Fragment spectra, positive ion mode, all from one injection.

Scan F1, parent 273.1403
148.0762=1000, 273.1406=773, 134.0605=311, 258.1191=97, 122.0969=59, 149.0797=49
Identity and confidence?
Ion formula probably C16H18FN2O+. Likely class: Benzene and substituted derivatives. (p = 0.68). RT = 20.4 min.
Ranked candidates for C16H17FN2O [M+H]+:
  3-(dimethylamino)-N-(5-fluoro-2-methylphenyl)benzamide, Cc1ccc(F)cc1NC(=O)c1cccc(N(C)C)c1 18%
  4-(dimethylamino)-N-(3-fluoro-4-methylphenyl)benzamide, Cc1ccc(NC(=O)c2ccc(N(C)C)cc2)cc1F 5%
  4-(dimethylamino)-N-(4-fluoro-2-methylphenyl)benzamide, Cc1cc(F)ccc1NC(=O)c1ccc(N(C)C)cc1 3%
  something else 74%
Annotated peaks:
  m/z 273.1406 precursor
  m/z 148.0762 C9H10NO+ (C7H8FN lost)
  m/z 134.0605 C8H8NO+ (C8H10FN lost)
  m/z 122.0969 C8H12N+ (C8H6FNO lost)

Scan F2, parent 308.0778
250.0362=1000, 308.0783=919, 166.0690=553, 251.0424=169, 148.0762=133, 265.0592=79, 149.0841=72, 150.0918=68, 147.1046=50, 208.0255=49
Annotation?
Ion formula probably C15H18NO2S2+. (p = 0.66). RT = 20.4 min.
Annotated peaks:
  m/z 308.0783 precursor
  m/z 250.0362 C12H12NOS2+ (C3H6O lost)
  m/z 208.0255 C10H10NS2+ (C5H8O2 lost)
  m/z 166.0690 C9H12NS+ (C6H6O2S lost)
  m/z 150.0918 C9H12NO+ (C6H6OS2 lost)
  m/z 148.0762 C9H10NO+ (C6H8OS2 lost)

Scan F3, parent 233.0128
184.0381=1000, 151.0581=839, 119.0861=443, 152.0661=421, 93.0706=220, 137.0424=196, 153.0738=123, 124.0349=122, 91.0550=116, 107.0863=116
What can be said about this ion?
Fragments with one fitting formula: 93.0706 C7H9+, 91.0550 C7H7+. RT = 20.7 min

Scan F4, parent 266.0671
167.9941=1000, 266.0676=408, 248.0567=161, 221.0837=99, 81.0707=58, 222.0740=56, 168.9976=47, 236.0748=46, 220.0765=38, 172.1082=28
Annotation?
Ranked ion formulas (unconfirmed): C12H12NO6+ (score 0.81, explains 44%); C13H16NOS2+ (score 0.18, explains 47%). The first would be C12H11NO6 as [M+H]+. If C12H12NO6+: fragments: 248.0567 C12H10NO5+, 81.0707 C6H9+. Mass differences fit H2O to 248.0567. RT = 21.0 min

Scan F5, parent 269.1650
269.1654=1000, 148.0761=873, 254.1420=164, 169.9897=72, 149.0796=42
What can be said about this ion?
[M+H]+ of C17H20N2O; probably Michler`s ketone, CN(C)c1ccc(C(=O)c2ccc(N(C)C)cc2)cc1 or a near isomer. Likely class: Benzene and substituted derivatives. (p = 0.88). RT = 21.5 min.
Ranked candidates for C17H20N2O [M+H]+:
  Michler`s ketone, CN(C)c1ccc(C(=O)c2ccc(N(C)C)cc2)cc1 49%
  something else 51%
Annotated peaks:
  m/z 269.1654 precursor
  m/z 254.1420 C16H18N2O+•
  m/z 148.0761 C9H10NO+ (C8H11N lost)

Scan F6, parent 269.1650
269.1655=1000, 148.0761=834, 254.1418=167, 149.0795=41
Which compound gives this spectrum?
[M+H]+ of C17H20N2O; probably Michler`s ketone, CN(C)c1ccc(C(=O)c2ccc(N(C)C)cc2)cc1 or a near isomer. Likely class: Benzene and substituted derivatives. (p = 0.88). RT = 21.9 min.
Ranked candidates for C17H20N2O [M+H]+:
  Michler`s ketone, CN(C)c1ccc(C(=O)c2ccc(N(C)C)cc2)cc1 49%
  something else 51%
Annotated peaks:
  m/z 269.1655 precursor
  m/z 254.1418 C16H18N2O+•
  m/z 148.0761 C9H10NO+ (C8H11N lost)

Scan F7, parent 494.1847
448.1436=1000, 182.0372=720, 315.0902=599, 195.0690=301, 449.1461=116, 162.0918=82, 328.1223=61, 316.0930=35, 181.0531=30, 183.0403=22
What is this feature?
Ion C27H29ClN3O4+, likely [M+H]+ of C27H28ClN3O4; structure open. (p = 0.74). RT = 21.9 min.
Annotated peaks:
  m/z 448.1436 C25H23ClN3O3+ (C2H6O lost)
  m/z 328.1223 C18H19ClN3O+ (C9H10O3 lost)
  m/z 315.0902 C17H16ClN2O2+ (C10H13NO2 lost)
  m/z 195.0690 C10H12ClN2+
  m/z 182.0372 C9H9ClNO+
  m/z 162.0918 C10H12NO+

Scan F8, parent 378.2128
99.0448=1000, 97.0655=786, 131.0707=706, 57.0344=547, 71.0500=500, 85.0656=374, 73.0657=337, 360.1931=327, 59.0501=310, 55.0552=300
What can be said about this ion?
Ion formula probably C17H32NO8+. (p = 0.81). RT = 22.1 min.
Ranked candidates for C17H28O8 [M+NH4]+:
  C(OCC(COCC1CO1)(COCC1CO1)COCC1CO1)C1CO1 19%
  something else 81%
Annotated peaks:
  m/z 131.0707 C6H11O3+
  m/z 99.0448 C5H7O2+
  m/z 97.0655 C6H9O+
  m/z 85.0656 C5H9O+
  m/z 73.0657 C4H9O+
  m/z 71.0500 C4H7O+
  m/z 59.0501 C3H7O+
  m/z 57.0344 C3H5O+
  m/z 55.0552 C4H7+

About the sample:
Method: hydroxyl derivatization
Run type: blank
Project: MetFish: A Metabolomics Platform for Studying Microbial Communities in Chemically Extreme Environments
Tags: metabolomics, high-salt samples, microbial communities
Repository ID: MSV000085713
